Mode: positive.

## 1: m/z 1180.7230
89.0603 = 100 [C4H9O2+], 1180.7272 = 86 [C52H110NO27+ precursor], 133.0861 = 55 [C6H13O3+], 87.0447 = 35 [C4H7O2+]
1163.7019 = 25 [C52H107O27+ loss of NH3], 177.1123 = 19 [C8H17O4+], 1164.7023 = 9, 131.0705 = 7 [C6H11O3+]
117.0915 = 5 [C6H13O2+], 175.0968 = 4 [C8H15O4+], 221.1388 = 4 [C10H21O5+]
Best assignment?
Tentatively OCCOCCOCCOCCOCCOCCOCCOCCOCCOCCOCCOCCOCCOCCOCCOCCOCCOCCOCCOCCOCCOCCOCCOCCOCCOCCO (C52H106O27, [M+NH4]+). Confidence 0.55. Retention 1.5 min.
Possible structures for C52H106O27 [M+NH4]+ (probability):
- OCCOCCOCCOCCOCCOCCOCCOCCOCCOCCOCCOCCOCCOCCOCCOCCOCCOCCOCCOCCOCCOCCOCCOCCOCCOCCO: 55%
- none of these: 45%

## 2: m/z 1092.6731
89.0604 = 100 [C4H9O2+], 1092.6748 = 54 [C48H102NO25+ precursor], 133.0862 = 47 [C6H13O3+], 87.0447 = 29 [C4H7O2+]
1075.6489 = 20 [C48H99O25+ loss of NH3], 177.1124 = 16 [C8H17O4+], 1076.6519 = 5, 175.0965 = 5 [C8H15O4+]
91.9327 = 5, 131.0704 = 4 [C6H11O3+]
Annotation?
Tentatively OCCOCCOCCOCCOCCOCCOCCOCCOCCOCCOCCOCCOCCOCCOCCOCCOCCOCCOCCOCCOCCOCCOCCOCCO (C48H98O25, [M+NH4]+). Confidence 0.70. Retention 1.6 min.
Possible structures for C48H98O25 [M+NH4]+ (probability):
- OCCOCCOCCOCCOCCOCCOCCOCCOCCOCCOCCOCCOCCOCCOCCOCCOCCOCCOCCOCCOCCOCCOCCOCCO: 70%
- none of these: 30%

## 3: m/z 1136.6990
89.0603 = 100 [C4H9O2+], 1136.7001 = 90 [C50H106NO26+ precursor], 133.0861 = 61 [C6H13O3+], 87.0447 = 31 [C4H7O2+]
1119.6727 = 31 [C50H103O26+ loss of NH3], 177.1121 = 22 [C8H17O4+], 1120.6694 = 8 [C49H102NO26+ loss of CH4], 131.0705 = 6 [C6H11O3+]
91.9312 = 5, 221.1381 = 5 [C10H21O5+], 175.0962 = 5 [C8H15O4+], 117.0914 = 5 [C6H13O2+]
Best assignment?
Tentatively OCCOCCOCCOCCOCCOCCOCCOCCOCCOCCOCCOCCOCCOCCOCCOCCOCCOCCOCCOCCOCCOCCOCCOCCOCCO (C50H102O26, [M+NH4]+). Confidence 0.65. Retention 1.6 min.
Possible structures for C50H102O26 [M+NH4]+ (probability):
- OCCOCCOCCOCCOCCOCCOCCOCCOCCOCCOCCOCCOCCOCCOCCOCCOCCOCCOCCOCCOCCOCCOCCOCCOCCO: 65%
- none of these: 35%

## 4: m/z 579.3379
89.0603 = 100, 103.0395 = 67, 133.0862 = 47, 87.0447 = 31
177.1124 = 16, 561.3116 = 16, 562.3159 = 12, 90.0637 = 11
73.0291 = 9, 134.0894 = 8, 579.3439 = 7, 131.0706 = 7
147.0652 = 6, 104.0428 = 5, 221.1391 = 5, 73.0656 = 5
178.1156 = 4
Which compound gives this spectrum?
Precursor loses NH3 to 562.3159. Low-mass fragments fit 103.0395 C4H7O3+, 89.0603 C4H9O2+, 87.0447 C4H7O2+, 73.0291 C3H5O2+. Often a marker: 89.0603 (polyethylene glycol unit); isomers are possible. Retention 1.6 min.

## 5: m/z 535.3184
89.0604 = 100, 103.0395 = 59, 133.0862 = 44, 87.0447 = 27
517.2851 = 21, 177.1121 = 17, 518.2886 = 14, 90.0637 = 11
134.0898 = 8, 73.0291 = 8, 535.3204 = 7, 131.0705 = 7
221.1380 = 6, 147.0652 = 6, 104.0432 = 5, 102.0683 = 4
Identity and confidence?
Low-mass fragments fit 103.0395 C4H7O3+, 89.0604 C4H9O2+, 87.0447 C4H7O2+, 73.0291 C3H5O2+. Often a marker: 89.0604 (polyethylene glycol unit); isomers are possible. Retention 1.6 min.

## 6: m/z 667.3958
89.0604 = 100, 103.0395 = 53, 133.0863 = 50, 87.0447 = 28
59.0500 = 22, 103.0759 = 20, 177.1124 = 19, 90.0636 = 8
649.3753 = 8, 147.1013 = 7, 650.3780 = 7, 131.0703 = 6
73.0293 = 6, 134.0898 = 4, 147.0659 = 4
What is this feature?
Low-mass fragments fit 103.0395 C4H7O3+, 89.0604 C4H9O2+, 87.0447 C4H7O2+, 73.0293 C3H5O2+, 59.0500 C3H7O+. Often a marker: 89.0604 (polyethylene glycol unit); isomers are possible. Retention 1.6 min.

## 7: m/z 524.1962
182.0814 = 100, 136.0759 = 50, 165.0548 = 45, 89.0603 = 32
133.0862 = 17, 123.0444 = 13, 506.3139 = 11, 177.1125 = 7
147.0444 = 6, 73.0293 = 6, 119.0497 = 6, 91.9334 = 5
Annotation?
Low-mass fragments fit 89.0603 C4H9O2+, 73.0293 C3H5O2+. Often a marker: 89.0603 (polyethylene glycol unit); isomers are possible. Ranked ion formulas (unconfirmed): C21H34NO14+ (85% of fragment height). Retention 1.6 min.

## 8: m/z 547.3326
89.0603 = 100 [C4H9O2+], 133.0862 = 63 [C6H13O3+], 177.1122 = 27 [C8H17O4+], 87.0447 = 20 [C4H7O2+]
206.0463 = 18, 324.0023 = 16, 367.9904 = 15, 88.1127 = 14
264.9885 = 9, 221.1382 = 5 [C10H21O5+], 131.0705 = 5 [C6H11O3+], 59.0613 = 4
547.3325 = 4 [C24H51O13+ precursor], 73.0292 = 4 [C3H5O2+]
Which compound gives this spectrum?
Likely dodecaethylene glycol, OCCOCCOCCOCCOCCOCCOCCOCCOCCOCCOCCOCCO (C24H50O13, [M+H]+). Confidence 0.80. Retention 1.6 min.
Possible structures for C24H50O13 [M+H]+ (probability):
- dodecaethylene glycol, OCCOCCOCCOCCOCCOCCOCCOCCOCCOCCOCCOCCO: 80%
- none of these: 20%

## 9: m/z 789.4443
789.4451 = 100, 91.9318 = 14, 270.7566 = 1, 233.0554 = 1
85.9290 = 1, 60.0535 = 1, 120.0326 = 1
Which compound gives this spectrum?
Ion formula C34H70NaO18+; adduct and structure open. This ion alone may not settle the call. Retention 1.7 min.

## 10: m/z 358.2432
341.2171 = 100 [C15H33O8+ loss of NH3], 103.0759 = 84 [C5H11O2+], 89.0603 = 81 [C4H9O2+], 59.0500 = 70 [C3H7O+]
133.0862 = 42 [C6H13O3+], 147.1017 = 32 [C7H15O3+], 358.2436 = 16 [C15H36NO8+ precursor], 177.1122 = 15 [C8H17O4+]
87.0447 = 8 [C4H7O2+], 342.2215 = 6
What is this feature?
Likely COCCOCCOCCOCCOCCOCCOCCO (C15H32O8, [M+NH4]+). Likely class: Organooxygen compounds. Confidence 0.78. Retention 1.7 min.
Possible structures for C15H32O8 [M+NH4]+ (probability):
- COCCOCCOCCOCCOCCOCCOCCO: 78%
- none of these: 22%

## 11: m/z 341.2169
103.0759 = 100 [C5H11O2+], 59.0500 = 87 [C3H7O+], 89.0604 = 86 [C4H9O2+], 133.0863 = 52 [C6H13O3+]
301.1413 = 47, 147.1015 = 28 [C7H15O3+], 87.0447 = 20 [C4H7O2+], 59.0612 = 17
341.2167 = 16 [C15H33O8+ precursor], 299.0065 = 16, 235.0345 = 14, 177.1125 = 8 [C8H17O4+]
136.0484 = 6, 96.9224 = 6, 91.9303 = 6, 103.0395 = 5 [C4H7O3+]
122.9249 = 4, 88.1124 = 4
What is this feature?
Tentatively COCCOCCOCCOCCOCCOCCOCCO (C15H32O8, [M+H]+). Confidence 0.62. Retention 1.7 min.
Possible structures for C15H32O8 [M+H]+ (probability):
- COCCOCCOCCOCCOCCOCCOCCO: 62%
- none of these: 38%

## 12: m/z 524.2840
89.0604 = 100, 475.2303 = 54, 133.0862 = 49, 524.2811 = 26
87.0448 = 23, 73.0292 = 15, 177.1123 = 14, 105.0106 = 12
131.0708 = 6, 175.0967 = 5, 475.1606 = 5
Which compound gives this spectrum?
Low-mass fragments fit 89.0604 C4H9O2+, 87.0448 C4H7O2+, 73.0292 C3H5O2+. Often a marker: 89.0604 (polyethylene glycol unit); isomers are possible. Ranked ion formulas (unconfirmed): C27H42NO9+ (79% of fragment height). Retention 1.7 min.

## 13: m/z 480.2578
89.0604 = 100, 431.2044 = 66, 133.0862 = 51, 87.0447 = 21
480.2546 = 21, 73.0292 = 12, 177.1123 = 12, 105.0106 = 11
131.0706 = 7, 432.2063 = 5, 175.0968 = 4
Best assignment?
Low-mass fragments fit 89.0604 C4H9O2+, 87.0447 C4H7O2+, 73.0292 C3H5O2+. Often a marker: 89.0604 (polyethylene glycol unit); isomers are possible. Retention 1.7 min.

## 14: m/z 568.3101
89.0603 = 100 [C4H9O2+], 133.0864 = 42 [C6H13O3+], 519.2559 = 37 [C28H39O9+ loss of CH7NO], 87.0448 = 23 [C4H7O2+]
568.3090 = 22 [C29H46NO10+ precursor], 177.1127 = 15 [C8H17O4+], 73.0292 = 12 [C3H5O2+], 105.0108 = 9
519.1824 = 4
Best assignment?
Best ion formula, uncertain: C29H46NO10+. Confidence 0.51. Retention 1.7 min.

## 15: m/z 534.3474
89.0604 = 100 [C4H9O2+], 59.0500 = 71 [C3H7O+], 103.0759 = 70 [C5H11O2+], 133.0862 = 55 [C6H13O3+]
534.3500 = 44 [C23H52NO12+ precursor], 517.3218 = 43 [C23H49O12+ loss of NH3], 59.0613 = 36, 147.1019 = 24 [C7H15O3+]
87.0447 = 23 [C4H7O2+], 177.1124 = 18 [C8H17O4+], 88.1128 = 12, 221.1377 = 9 [C10H21O5+]
73.0293 = 4 [C3H5O2+], 73.0657 = 4 [C4H9O+]
What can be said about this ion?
Likely COCCOCCOCCOCCOCCOCCOCCOCCOCCOCCOCCO (C23H48O12, [M+NH4]+). Confidence 0.71. Retention 1.8 min.
Possible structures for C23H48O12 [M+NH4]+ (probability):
- COCCOCCOCCOCCOCCOCCOCCOCCOCCOCCOCCO: 71%
- none of these: 29%

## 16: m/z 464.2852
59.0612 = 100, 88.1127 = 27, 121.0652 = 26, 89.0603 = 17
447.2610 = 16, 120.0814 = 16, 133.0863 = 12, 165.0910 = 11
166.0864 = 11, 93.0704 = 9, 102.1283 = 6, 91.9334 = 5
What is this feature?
Precursor loses NH3 to 447.2610. Low-mass fragments fit 120.0814 C8H10N+, 102.1283 C6H16N+, 93.0704 C7H9+, 89.0603 C4H9O2+, 88.1127 C5H14N+, 59.0612 C2H7N2+. Often a marker: 120.0814 (phenylalanine immonium), 89.0603 (polyethylene glycol unit); isomers are possible. Ranked ion formulas (unconfirmed): C23H38N5O5+ (97% of fragment height). Retention 1.8 min.

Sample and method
Sample origin: Homo sapiens
Acquired on: Q-Exactive
Preparation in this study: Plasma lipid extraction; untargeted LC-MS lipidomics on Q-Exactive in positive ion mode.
Sample metadata: method: positive mode LC-MS, Q-Exactive; clinical group: early-stage lung cancer; material: plasma
Dataset: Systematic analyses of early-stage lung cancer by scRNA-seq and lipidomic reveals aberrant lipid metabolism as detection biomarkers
